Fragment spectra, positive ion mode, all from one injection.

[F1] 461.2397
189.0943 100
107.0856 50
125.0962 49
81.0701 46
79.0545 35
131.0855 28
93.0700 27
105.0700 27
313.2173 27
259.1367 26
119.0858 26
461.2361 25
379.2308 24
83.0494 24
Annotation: Fragments with one fitting formula: 131.0855 C10H11+, 125.0962 C8H13O+, 107.0856 C8H11+, 81.0701 C6H9+, 79.0545 C6H7+. Ranked ion formulas (unconfirmed): C23H41O5S2+ (score 0.08, explains 100%). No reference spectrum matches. tR 247 s.

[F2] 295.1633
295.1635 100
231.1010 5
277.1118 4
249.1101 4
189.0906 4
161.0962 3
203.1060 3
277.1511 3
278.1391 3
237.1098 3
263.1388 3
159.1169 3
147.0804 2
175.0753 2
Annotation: Likely formula C13H24N2O4 ([M+Na]+, ion C13H24N2NaO4+). Class: Fatty Acyls. Another ion of the same compound would help confirm this. tR 252 s.

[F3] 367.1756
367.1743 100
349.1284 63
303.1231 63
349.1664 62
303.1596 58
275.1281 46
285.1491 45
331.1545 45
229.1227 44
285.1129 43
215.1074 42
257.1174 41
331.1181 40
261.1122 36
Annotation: Precursor loses 2 H2O to 331.1545, CH2O2 + H2O to 303.1596. Likely formula C19H26O7 ([M+H]+, ion C19H27O7+). tR 307 s.

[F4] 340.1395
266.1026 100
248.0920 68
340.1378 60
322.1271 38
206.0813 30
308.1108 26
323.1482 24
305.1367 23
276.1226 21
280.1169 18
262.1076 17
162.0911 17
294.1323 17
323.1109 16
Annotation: Precursor loses CH2O2 + H2O to 276.1226. Likely formula C16H21NO7 ([M+H]+, ion C16H22NO7+). tR 258 s.

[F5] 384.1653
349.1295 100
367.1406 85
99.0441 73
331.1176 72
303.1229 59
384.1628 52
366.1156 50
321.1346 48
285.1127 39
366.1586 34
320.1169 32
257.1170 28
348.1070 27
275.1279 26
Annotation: Fragments with one fitting formula: 99.0441 C5H7O2+. No confident formula. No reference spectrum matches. tR 228 s.

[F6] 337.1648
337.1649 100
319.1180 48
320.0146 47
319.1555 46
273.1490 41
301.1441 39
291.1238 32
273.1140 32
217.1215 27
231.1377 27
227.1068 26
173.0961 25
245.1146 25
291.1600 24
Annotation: Precursor loses 2 H2O to 301.1441, CH2O2 to 291.1600, C2H6O to 291.1238, CH2O2 + H2O to 273.1490. Likely formula C18H24O6 ([M+H]+, ion C18H25O6+). tR 304 s.

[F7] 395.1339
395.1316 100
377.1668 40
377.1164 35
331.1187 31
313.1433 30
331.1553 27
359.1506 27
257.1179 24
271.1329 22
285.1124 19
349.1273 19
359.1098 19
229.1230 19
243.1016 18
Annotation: Precursor loses CH2O2 to 349.1273, CH2O2 + H2O to 331.1187. Likely formula C19H22O9 ([M+H]+, ion C19H23O9+). tR 275 s.

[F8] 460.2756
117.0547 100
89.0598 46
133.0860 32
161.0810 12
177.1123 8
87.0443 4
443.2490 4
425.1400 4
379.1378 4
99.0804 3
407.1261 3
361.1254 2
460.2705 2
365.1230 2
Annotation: [M+NH4]+ of C19H38O11, probably COC(=O)COCCOCCOCCOCCOCCOCCOCCOCCO. Class: Carboxylic acids and derivatives. tR 276 s.
Ranked candidates for C19H38O11 [M+NH4]+: COC(=O)COCCOCCOCCOCCOCCOCCOCCOCCO, p=72%; O=C(O)CCOCCOCCOCCOCCOCCOCCOCCOCCO, p=5%; other, p=23%

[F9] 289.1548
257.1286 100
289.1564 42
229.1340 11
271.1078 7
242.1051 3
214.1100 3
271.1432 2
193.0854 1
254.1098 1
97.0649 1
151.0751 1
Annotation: Precursor loses CH4O to 257.1286, C2H4O2 to 229.1340. [M+H]+ of C16H20N2O3; best candidate, uncertain: COC(=O)c1ccc(C)cc1C1=NC(C)(C(C)C)C(=O)N1. tR 223 s.
Ranked candidates for C16H20N2O3 [M+H]+: COC(=O)c1ccc(C)cc1C1=NC(C)(C(C)C)C(=O)N1, p=62%; Imazamethabenz methyl (meta), COC(=O)c1cc(C)ccc1C1=NC(C)(C(C)C)C(=O)N1, p=16%; Rollipyrrole, C=CC1=C(C)C(=O)NC1(C=C1NC(=O)C(CC)=C1C)OC, p=6%; CCC1=C(C)C(=O)NC1=Cc1[nH]c(C)c(C(=O)OC)c1C, p=4%; other, p=12%

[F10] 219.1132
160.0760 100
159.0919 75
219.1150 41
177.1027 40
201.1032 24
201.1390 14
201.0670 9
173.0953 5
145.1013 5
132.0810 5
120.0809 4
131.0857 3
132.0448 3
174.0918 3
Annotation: Precursor loses H2O to 201.1032, C2H2O to 177.1027, C2H4O2 to 159.0919. Tentatively N-Acetylserotonin, CC(=O)NCCc1c[nH]c2ccc(O)cc12 or a related isomer (C12H14N2O2, [M+H]+). Class: Indoles and derivatives. tR 238 s.
Ranked candidates for C12H14N2O2 [M+H]+: N-Acetylserotonin, CC(=O)NCCc1c[nH]c2ccc(O)cc12, p=10%; N-[2-(2-oxo-1,3-dihydroindol-3-yl)ethyl]acetamide, CC(=O)NCCC1C(=O)Nc2ccccc21, p=9%; 1-acetyl-1,2,3,3a,8,8ahexahydropyrrolo[2,3-b]indol-3a-ol, CC(=O)N1CCC2(O)c3ccccc3NC12, p=4%; other, p=77%

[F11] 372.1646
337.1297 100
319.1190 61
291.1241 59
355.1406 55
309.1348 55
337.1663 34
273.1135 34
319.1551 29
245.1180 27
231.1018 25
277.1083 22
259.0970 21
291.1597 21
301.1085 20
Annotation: Likely formula C17H22O8 ([M+NH4]+, ion C17H26NO8+). tR 282 s.

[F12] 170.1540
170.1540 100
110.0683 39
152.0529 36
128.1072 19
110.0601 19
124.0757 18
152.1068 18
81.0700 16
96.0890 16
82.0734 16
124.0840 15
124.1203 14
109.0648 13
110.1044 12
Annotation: Precursor loses C3H6 to 128.1072. Ion formula probably C10H20NO+. Possibly formed in the source. tR 289 s.

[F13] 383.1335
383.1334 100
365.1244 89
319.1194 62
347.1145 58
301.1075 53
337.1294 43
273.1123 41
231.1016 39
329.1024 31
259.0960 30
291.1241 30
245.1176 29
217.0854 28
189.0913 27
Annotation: Precursor loses 3 H2O to 329.1024. Likely formula C18H22O9 ([M+H]+, ion C18H23O9+). tR 228 s.

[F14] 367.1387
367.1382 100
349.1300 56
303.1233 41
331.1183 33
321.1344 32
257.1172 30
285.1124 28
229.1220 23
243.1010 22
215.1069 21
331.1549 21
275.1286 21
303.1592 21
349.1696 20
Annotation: Precursor loses 2 H2O to 331.1183, CH2O2 + H2O to 303.1233. Likely formula C18H22O8 ([M+H]+, ion C18H23O8+). tR 272 s.

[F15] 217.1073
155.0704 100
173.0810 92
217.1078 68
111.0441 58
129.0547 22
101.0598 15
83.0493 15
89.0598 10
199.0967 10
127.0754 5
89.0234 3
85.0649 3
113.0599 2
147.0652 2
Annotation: Precursor loses H2O to 199.0967. [M+H]+ of C10H16O5; best candidate, uncertain: Lactone G (AA-DEG), O=C1CCCCC(=O)OCCOCCO1. tR 278 s.
Ranked candidates for C10H16O5 [M+H]+: Lactone G (AA-DEG), O=C1CCCCC(=O)OCCOCCO1, p=63%; other, p=37%

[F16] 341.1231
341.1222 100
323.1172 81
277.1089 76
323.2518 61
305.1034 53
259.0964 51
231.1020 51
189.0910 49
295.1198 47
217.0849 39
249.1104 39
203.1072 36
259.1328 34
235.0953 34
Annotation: Likely formula C16H20O8 ([M+H]+, ion C16H21O8+). tR 228 s.

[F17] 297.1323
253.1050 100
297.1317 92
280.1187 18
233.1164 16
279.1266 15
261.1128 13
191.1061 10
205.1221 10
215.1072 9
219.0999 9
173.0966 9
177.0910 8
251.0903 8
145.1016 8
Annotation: Precursor loses CH2O2 + H2O to 233.1164. Fragments with one fitting formula: 145.1016 C11H13+. No confident formula. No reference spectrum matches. tR 248 s.

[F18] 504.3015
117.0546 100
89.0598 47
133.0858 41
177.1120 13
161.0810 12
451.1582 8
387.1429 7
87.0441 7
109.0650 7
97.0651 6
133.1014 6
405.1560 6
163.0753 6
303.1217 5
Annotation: Tentatively COC(=O)COCCOCCOCCOCCOCCOCCOCCOCCOCCO or a related isomer (C21H42O12, [M+NH4]+). tR 289 s.
Ranked candidates for C21H42O12 [M+NH4]+: COC(=O)COCCOCCOCCOCCOCCOCCOCCOCCOCCO, p=30%; other, p=70%

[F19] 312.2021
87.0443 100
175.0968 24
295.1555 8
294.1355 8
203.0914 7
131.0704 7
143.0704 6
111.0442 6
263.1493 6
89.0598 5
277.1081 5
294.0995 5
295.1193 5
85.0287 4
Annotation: Likely formula C13H26O7 ([M+NH4]+, ion C13H30NO7+). tR 240 s.

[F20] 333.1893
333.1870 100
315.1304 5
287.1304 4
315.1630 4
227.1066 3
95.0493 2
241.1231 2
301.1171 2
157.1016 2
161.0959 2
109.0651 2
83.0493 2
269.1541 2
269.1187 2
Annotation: Ion formula probably C14H30NaO7+. Another ion of the same compound would help confirm this. tR 251 s.

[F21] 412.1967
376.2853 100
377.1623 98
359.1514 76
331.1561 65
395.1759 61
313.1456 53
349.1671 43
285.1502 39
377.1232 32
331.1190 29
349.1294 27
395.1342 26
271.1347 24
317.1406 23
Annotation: Composition C20H30NO8+; not identified further. A better scan would help confirm this. tR 310 s.

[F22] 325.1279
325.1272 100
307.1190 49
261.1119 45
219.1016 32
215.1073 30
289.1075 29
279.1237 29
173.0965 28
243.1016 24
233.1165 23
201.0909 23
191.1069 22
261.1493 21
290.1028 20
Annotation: Precursor loses 2 H2O to 289.1075, CH2O2 + H2O to 261.1119. Likely formula C16H20O7 ([M+H]+, ion C16H21O7+). tR 275 s.

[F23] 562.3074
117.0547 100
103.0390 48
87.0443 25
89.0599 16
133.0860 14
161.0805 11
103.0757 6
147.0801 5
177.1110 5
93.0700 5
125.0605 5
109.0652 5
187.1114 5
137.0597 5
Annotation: [M+NH4]+ of C23H44O14; best candidate, uncertain: COC(=O)COCCOCCOCCOCCOCCOCCOCCOCCOCCOCC(=O)O. tR 306 s.
Ranked candidates for C23H44O14 [M+NH4]+: COC(=O)COCCOCCOCCOCCOCCOCCOCCOCCOCCOCC(=O)O, p=60%; other, p=40%

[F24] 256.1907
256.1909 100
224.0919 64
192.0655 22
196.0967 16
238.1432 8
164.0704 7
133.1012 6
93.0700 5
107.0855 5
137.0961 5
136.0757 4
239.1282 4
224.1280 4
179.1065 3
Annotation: Fragments with one fitting formula: 137.0961 C9H13O+, 107.0855 C8H11+, 93.0700 C7H9+. No confident formula. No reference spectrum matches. tR 284 s.

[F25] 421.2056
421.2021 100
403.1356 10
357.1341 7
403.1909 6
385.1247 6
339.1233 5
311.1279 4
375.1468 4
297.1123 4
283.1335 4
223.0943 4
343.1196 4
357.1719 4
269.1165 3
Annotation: Ion formula probably C17H34NaO10+. Another ion of the same compound would help confirm this. tR 263 s.

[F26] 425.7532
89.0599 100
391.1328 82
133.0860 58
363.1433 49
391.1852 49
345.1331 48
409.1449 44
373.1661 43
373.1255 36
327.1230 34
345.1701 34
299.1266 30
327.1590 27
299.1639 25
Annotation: Fragments with one fitting formula: 133.0860 C6H13O3+, 89.0599 C4H9O2+. No confident formula. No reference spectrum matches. tR 314 s.

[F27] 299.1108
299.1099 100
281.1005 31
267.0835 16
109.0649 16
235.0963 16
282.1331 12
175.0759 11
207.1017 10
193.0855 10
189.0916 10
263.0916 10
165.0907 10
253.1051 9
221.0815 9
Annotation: Likely calcium adduct ion: CaC12H23N2O2S+. tR 267 s.

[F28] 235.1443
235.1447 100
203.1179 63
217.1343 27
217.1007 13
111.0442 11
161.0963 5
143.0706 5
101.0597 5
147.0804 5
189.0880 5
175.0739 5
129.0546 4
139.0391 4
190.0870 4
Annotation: Precursor loses H2O to 217.1343, CH4O to 203.1179. Likely formula C13H18N2O2 ([M+H]+, ion C13H19N2O2+). tR 221 s.

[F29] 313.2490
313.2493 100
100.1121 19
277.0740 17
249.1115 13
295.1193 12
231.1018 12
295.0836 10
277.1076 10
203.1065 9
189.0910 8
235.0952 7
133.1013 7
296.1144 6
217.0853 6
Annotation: Ion formula probably C17H33N2O3+. Another ion of the same compound would help confirm this. tR 230 s.

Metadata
Source given for the study: environmental samples
MS platform: Q Exactive
Extract: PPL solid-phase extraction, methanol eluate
Setting: dark incubation experiment
Material: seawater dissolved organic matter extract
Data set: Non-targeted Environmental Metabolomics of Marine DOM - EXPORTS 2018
